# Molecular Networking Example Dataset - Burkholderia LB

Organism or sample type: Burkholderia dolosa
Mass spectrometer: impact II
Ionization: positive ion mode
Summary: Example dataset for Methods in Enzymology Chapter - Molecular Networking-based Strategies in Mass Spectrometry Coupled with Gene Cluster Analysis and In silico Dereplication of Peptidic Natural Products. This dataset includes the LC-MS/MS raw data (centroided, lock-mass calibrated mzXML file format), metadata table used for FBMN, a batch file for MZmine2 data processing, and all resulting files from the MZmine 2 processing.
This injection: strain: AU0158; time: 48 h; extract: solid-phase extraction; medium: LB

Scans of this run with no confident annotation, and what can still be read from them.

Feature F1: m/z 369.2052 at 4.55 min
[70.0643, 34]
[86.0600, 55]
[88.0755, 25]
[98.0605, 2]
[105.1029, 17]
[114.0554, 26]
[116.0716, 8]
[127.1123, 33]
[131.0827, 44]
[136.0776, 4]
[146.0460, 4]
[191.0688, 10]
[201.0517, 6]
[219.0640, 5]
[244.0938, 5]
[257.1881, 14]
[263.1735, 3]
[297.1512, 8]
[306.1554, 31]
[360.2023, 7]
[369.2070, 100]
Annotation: Small ions: 116.0716 C5H10NO2+, 114.0554 C5H8NO2+, 105.1029 C4H13N2O+, 88.0755 C4H10NO+, 86.0600 C4H8NO+, 70.0643 C4H8N+. Possible markers: 70.0643 (proline immonium).

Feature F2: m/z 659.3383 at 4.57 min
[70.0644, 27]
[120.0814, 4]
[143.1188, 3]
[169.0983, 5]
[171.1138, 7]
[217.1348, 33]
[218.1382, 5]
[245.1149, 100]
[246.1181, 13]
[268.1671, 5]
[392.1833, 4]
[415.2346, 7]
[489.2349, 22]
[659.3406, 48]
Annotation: Likely CC(NC(=O)C(N)C(C)C)C(=O)N1CCCC1C(=O)NC(Cc1ccccc1)C(=O)N1CCCC1C(=O)NC(CCC(=O)O)C(=O)O or a close isomer (C32H46N6O9, [M+H]+). Class: Carboxylic acids and derivatives.
Structure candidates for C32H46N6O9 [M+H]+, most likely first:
CC(NC(=O)C(N)C(C)C)C(=O)N1CCCC1C(=O)NC(Cc1ccccc1)C(=O)N1CCCC1C(=O)NC(CCC(=O)O)C(=O)O: 0.79
none of these: 0.21
Assigned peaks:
70.0644: C4H8N+
120.0814: C8H10N+
169.0983: C8H13N2O2+
171.1138: C8H15N2O2+
217.1348: C13H17N2O+
268.1671: C13H22N3O3+
659.3406: C32H47N6O9+ precursor

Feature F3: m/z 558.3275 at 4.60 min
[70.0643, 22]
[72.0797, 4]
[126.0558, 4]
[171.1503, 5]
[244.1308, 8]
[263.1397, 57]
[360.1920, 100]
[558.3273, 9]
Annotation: Likely CC(C)C(N)C(=O)NC(C(=O)N1CCCC1C(=O)N1CCCC1C(=O)NC(Cc1ccccc1)C(=O)O)C(C)C or a close isomer (C29H43N5O6, [M+H]+).
Structure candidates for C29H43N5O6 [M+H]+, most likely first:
CC(C)C(N)C(=O)NC(C(=O)N1CCCC1C(=O)N1CCCC1C(=O)NC(Cc1ccccc1)C(=O)O)C(C)C: 0.78
none of these: 0.22
Assigned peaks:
70.0643: C4H8N+
126.0558: C6H8NO2+
171.1503: C9H19N2O+
244.1308: C10H18N3O4+
263.1397: C14H19N2O3+
558.3273: C29H44N5O6+ precursor

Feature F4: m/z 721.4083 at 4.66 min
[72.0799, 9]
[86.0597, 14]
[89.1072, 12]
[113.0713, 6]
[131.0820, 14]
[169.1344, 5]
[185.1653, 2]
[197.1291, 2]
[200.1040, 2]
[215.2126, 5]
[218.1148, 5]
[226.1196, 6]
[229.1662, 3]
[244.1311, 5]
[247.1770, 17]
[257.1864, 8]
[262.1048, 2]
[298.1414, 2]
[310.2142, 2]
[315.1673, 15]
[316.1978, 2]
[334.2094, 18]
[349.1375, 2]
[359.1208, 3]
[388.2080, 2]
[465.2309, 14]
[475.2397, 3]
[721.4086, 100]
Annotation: Small ions: 89.1072 C4H13N2+, 86.0597 C4H8NO+, 72.0799 C4H10N+.

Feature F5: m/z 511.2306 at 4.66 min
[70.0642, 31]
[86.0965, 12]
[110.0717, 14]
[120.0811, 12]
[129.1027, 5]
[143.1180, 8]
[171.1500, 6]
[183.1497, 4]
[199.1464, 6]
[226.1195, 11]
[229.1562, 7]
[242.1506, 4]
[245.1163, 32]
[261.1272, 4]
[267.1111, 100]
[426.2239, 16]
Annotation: Tentative composition C28H32N4NaO4+.
Assigned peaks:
70.0642: C4H8N+
86.0965: C5H12N+
110.0717: C5H8N3+
120.0811: C8H10N+
129.1027: C6H13N2O+
143.1180: C7H15N2O+
171.1500: C9H19N2O+

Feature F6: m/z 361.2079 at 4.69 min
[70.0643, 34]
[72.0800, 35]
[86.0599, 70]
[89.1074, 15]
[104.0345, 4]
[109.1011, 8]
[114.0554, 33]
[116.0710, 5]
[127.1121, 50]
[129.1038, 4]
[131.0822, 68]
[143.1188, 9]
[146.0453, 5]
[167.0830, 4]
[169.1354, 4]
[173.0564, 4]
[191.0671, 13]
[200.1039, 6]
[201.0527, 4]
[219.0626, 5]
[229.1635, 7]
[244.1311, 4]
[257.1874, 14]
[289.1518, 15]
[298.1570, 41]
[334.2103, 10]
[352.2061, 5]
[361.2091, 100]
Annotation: Small ions: 169.1354 C9H17N2O+, 129.1038 C6H13N2O+, 116.0710 C5H10NO2+, 114.0554 C5H8NO2+, 104.0345 C3H6NO3+, 89.1074 C4H13N2+, 86.0599 C4H8NO+, 72.0800 C4H10N+, 70.0643 C4H8N+. Possible markers: 70.0643 (proline immonium).

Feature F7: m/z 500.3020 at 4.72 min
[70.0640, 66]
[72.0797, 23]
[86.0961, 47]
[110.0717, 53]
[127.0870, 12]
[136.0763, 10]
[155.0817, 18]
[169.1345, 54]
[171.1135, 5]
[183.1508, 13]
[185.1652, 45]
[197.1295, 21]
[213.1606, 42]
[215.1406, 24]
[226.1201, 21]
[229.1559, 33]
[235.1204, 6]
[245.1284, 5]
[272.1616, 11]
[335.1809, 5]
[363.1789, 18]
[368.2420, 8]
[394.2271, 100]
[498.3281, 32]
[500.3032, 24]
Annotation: Small ions: 86.0961 C5H12N+, 72.0797 C4H10N+, 70.0640 C4H8N+. Possible markers: 86.0961 (leucine or isoleucine immonium), 70.0640 (proline immonium).

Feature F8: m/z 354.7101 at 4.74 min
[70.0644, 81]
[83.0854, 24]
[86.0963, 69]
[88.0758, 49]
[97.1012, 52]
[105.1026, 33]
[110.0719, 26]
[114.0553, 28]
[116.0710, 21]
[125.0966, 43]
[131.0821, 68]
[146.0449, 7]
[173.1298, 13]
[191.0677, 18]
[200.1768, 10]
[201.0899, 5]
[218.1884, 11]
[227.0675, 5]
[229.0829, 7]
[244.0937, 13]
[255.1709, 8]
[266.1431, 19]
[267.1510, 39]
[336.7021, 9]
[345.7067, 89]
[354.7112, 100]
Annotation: Small ions: 116.0710 C5H10NO2+, 114.0553 C5H8NO2+, 105.1026 C4H13N2O+, 97.1012 C7H13+, 88.0758 C4H10NO+, 86.0963 C5H12N+, 83.0854 C6H11+, 70.0644 C4H8N+. Possible markers: 86.0963 (leucine or isoleucine immonium), 70.0644 (proline immonium).

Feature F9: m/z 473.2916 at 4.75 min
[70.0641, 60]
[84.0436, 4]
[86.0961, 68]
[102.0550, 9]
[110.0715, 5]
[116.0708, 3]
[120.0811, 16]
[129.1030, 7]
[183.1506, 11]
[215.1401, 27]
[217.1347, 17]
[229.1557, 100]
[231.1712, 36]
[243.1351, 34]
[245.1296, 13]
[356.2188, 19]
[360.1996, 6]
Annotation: Likely formula C22H40N4O7 ([M+H]+, ion C22H41N4O7+). This scan alone may not settle the call.
Assigned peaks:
70.0641: C4H8N+
86.0961: C5H12N+
102.0550: C4H8NO2+
110.0715: C5H8N3+
120.0811: C8H10N+
129.1030: C6H13N2O+
183.1506: C10H19N2O+
215.1401: C10H19N2O3+
217.1347: C13H17N2O+
229.1557: C11H21N2O3+
231.1712: C11H23N2O3+
243.1351: C11H19N2O4+
245.1296: C14H17N2O2+
356.2188: C17H30N3O5+
360.1996: C17H30NO7+

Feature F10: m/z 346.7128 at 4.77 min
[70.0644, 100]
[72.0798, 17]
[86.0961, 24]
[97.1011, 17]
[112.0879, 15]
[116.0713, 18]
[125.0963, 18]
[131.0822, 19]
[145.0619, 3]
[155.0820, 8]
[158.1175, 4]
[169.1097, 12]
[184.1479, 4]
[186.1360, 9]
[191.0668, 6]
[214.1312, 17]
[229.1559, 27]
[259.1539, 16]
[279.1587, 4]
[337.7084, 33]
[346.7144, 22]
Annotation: Small ions: 116.0713 C5H10NO2+, 97.1011 C7H13+, 86.0961 C5H12N+, 72.0798 C4H10N+, 70.0644 C4H8N+. Possible markers: 86.0961 (leucine or isoleucine immonium), 70.0644 (proline immonium).

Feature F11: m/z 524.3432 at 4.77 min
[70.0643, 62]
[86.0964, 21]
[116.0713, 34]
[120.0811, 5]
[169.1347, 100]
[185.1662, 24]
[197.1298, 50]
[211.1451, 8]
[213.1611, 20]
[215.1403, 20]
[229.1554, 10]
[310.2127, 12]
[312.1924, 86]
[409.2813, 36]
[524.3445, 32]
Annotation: [M+H]+ of C26H45N5O6; a weak lead is CC(C)CC(NC(=O)C(N)C(C)C)C(=O)N1CCCC1C(=O)NC(C(=O)N1CCCC1C(=O)O)C(C)C or something close to it. Class: Polypeptides.
Structure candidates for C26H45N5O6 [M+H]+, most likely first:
CC(C)CC(NC(=O)C(N)C(C)C)C(=O)N1CCCC1C(=O)NC(C(=O)N1CCCC1C(=O)O)C(C)C: 0.60
CCC(C)C(NC(=O)C(N)C(C)C)C(=O)N1CCCC1C(=O)NC(C(=O)N1CCCC1C(=O)O)C(C)C (in silico): 0.03
none of these: 0.37
Assigned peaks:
70.0643: C4H8N+
86.0964: C5H12N+
116.0713: C5H10NO2+
120.0811: C8H10N+
169.1347: C9H17N2O+
185.1662: C10H21N2O+
197.1298: C10H17N2O2+
211.1451: C11H19N2O2+
213.1611: C11H21N2O2+
215.1403: C10H19N2O3+
229.1554: C11H21N2O3+
310.2127: C16H28N3O3+
312.1924: C15H26N3O4+
409.2813: C21H37N4O4+
524.3445: C26H46N5O6+ precursor

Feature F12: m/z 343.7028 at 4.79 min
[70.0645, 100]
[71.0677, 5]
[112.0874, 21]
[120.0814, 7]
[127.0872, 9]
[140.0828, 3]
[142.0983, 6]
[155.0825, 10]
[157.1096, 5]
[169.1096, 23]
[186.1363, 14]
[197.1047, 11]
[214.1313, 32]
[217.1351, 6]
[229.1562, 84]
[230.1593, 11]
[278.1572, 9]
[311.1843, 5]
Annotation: Small ions: 120.0814 C8H10N+, 70.0645 C4H8N+. Possible markers: 70.0645 (proline immonium).

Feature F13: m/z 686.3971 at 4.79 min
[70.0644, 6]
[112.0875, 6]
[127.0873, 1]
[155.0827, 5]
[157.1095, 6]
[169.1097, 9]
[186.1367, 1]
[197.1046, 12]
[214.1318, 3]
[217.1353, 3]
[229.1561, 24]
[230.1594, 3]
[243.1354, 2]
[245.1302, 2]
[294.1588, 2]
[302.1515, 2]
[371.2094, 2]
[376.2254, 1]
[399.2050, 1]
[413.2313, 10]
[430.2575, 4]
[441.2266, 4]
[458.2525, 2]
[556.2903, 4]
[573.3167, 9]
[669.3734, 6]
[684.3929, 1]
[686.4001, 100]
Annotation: [M+H]+ of C33H51N9O7; a weak lead is CCC(C)C(NC(=O)C1CCCN1C(=O)C(Cc1ccccc1)NC(=O)C1CCCN1C(=O)CNC(=O)C(N)CCCNC(=N)N)C(=O)O or something close to it. Class: Polypeptides.
Structure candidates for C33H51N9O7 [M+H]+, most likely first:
CCC(C)C(NC(=O)C1CCCN1C(=O)C(Cc1ccccc1)NC(=O)C1CCCN1C(=O)CNC(=O)C(N)CCCNC(=N)N)C(=O)O: 0.69
none of these: 0.31
Assigned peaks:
70.0644: C4H8N+
112.0875: C5H10N3+
127.0873: C6H11N2O+
155.0827: C7H11N2O2+
157.1095: C6H13N4O+
169.1097: C7H13N4O+
197.1046: C8H13N4O2+
217.1353: C13H17N2O+
229.1561: C11H21N2O3+
399.2050: C21H27N4O4+
669.3734: C33H49N8O7+ (NH3 lost)

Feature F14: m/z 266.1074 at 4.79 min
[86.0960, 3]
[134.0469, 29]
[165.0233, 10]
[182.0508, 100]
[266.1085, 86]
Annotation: [M+H]+ of C11H15N5OS, probably CSc1nc(NCC=C(C)CO)c2[nH]cnc2n1. Class: Imidazopyrimidines.
Structure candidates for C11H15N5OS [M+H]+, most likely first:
CSc1nc(NCC=C(C)CO)c2[nH]cnc2n1: 0.72
none of these: 0.28
Assigned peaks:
134.0469: C5H4N5+
165.0233: C6H5N4S+ from *c1nc(SC)nc2nc[nH]c12
182.0508: C6H8N5S+ from *Nc1nc(SC)nc2nc[nH]c12
266.1085: C11H16N5OS+ precursor

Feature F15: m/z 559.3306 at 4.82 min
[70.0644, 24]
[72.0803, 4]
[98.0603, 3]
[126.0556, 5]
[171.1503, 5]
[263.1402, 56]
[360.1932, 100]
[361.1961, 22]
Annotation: Likely CC(C)C(N)C(=O)NC(C(=O)N1CCCC1C(=O)N1CCCC1C(=O)NC(Cc1ccccc1)C(=O)O)C(C)C or a close isomer (C29H43N5O6, [M+H]+). Class: Polypeptides. What was isolated is the M+1 isotope of that ion.

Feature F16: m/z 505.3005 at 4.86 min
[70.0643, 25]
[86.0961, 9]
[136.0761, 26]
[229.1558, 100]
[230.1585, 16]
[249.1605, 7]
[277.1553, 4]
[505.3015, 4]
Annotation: [M+H]+ of C26H40N4O6; a weak lead is CCC(C)C(NC(=O)C1CCCN1C(=O)C(NC(=O)C(N)Cc1ccc(O)cc1)C(C)CC)C(=O)O or something close to it.
Assigned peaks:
70.0643: C4H8N+
86.0961: C5H12N+
136.0761: C8H10NO+
229.1558: C11H21N2O3+
249.1605: C14H21N2O2+
277.1553: C15H21N2O3+
505.3015: C26H41N4O6+ precursor

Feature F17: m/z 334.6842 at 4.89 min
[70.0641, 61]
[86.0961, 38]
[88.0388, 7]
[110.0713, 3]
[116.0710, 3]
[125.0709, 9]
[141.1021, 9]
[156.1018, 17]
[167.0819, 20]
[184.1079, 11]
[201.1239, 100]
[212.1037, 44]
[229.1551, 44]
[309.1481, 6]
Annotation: Small ions: 88.0388 C3H6NO2+, 86.0961 C5H12N+, 70.0641 C4H8N+. Possible markers: 86.0961 (leucine or isoleucine immonium), 70.0641 (proline immonium).

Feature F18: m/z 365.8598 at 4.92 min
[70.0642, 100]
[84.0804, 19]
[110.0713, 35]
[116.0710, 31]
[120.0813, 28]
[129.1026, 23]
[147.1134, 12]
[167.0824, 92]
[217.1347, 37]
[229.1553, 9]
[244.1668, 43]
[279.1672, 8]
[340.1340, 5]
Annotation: Small ions: 120.0813 C8H10N+, 116.0710 C5H10NO2+, 84.0804 C5H10N+, 70.0642 C4H8N+. Possible markers: 120.0813 (phenylalanine immonium), 84.0804 (lysine or pipecolate immonium), 70.0642 (proline immonium).

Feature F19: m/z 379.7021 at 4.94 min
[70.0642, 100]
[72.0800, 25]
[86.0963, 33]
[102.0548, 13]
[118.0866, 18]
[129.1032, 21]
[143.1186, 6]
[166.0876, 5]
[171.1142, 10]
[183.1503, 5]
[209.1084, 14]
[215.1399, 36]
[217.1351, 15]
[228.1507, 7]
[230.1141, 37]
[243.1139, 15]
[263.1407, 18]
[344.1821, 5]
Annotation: Small ions: 118.0866 C5H12NO2+, 102.0548 C4H8NO2+, 86.0963 C5H12N+, 72.0800 C4H10N+, 70.0642 C4H8N+. Possible markers: 86.0963 (leucine or isoleucine immonium), 70.0642 (proline immonium).
